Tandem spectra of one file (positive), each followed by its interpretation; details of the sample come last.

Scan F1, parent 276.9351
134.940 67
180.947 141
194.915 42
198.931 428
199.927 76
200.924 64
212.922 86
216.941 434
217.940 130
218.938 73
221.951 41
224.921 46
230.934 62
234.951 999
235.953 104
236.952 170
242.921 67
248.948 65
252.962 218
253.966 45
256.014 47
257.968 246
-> Likely inorganic or metal-containing ion. Retention time: 4.2 min.

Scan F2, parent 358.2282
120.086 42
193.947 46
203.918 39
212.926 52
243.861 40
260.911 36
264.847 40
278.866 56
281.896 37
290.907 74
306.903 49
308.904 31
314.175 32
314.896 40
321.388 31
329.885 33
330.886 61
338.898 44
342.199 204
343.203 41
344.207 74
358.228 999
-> Tentative composition C24H28N3+. Retention time: 5.2 min.

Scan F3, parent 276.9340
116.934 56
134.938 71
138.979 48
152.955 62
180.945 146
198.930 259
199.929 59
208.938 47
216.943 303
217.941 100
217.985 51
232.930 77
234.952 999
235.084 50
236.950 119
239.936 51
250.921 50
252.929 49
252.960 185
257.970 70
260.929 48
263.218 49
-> Likely inorganic or metal-containing ion. Retention time: 5.3 min.

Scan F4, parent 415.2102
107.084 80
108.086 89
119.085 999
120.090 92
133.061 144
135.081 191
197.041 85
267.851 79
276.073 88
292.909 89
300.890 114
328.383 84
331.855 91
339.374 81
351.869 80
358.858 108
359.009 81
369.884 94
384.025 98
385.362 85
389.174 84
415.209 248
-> Tentative composition C24H31O6+. Retention time: 5.4 min.
Peak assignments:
  107.084 C8H11+
  119.085 C9H11+
  135.081 C9H11O+
  415.209 precursor

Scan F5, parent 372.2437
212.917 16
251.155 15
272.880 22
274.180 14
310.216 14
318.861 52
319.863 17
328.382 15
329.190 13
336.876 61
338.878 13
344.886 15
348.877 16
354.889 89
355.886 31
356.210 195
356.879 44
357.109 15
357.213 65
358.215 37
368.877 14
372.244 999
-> Tentatively Gentian violet cation, CN(C)c1ccc(C(=C2C=CC(=[N+](C)C)C=C2)c2ccc(N(C)C)cc2)cc1 (C25H30N3, [M]+). Retention time: 5.6 min.

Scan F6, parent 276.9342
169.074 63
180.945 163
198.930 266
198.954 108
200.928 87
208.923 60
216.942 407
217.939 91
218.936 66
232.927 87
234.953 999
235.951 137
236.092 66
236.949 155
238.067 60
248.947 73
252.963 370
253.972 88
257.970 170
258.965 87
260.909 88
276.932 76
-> Likely inorganic or metal-containing ion. Retention time: 5.7 min.

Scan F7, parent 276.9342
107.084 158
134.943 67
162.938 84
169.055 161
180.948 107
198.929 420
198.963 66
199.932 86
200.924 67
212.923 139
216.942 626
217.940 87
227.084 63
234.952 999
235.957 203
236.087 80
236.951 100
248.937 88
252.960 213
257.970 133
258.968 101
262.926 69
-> Likely inorganic or metal-containing ion. Retention time: 5.8 min.

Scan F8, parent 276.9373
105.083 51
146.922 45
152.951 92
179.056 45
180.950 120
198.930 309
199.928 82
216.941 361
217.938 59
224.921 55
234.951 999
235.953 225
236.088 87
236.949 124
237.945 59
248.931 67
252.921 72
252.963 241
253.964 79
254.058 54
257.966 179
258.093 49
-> Likely inorganic or metal-containing ion. Retention time: 6.0 min.

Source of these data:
Acquired on: maXis
Clinical group: chronic periodontitis
Method: C18 reversed-phase UPLC, maXis Q-TOF, positive ESI
Time: baseline (visit 1)
Study: Periodontitis
Keywords: periodontitis
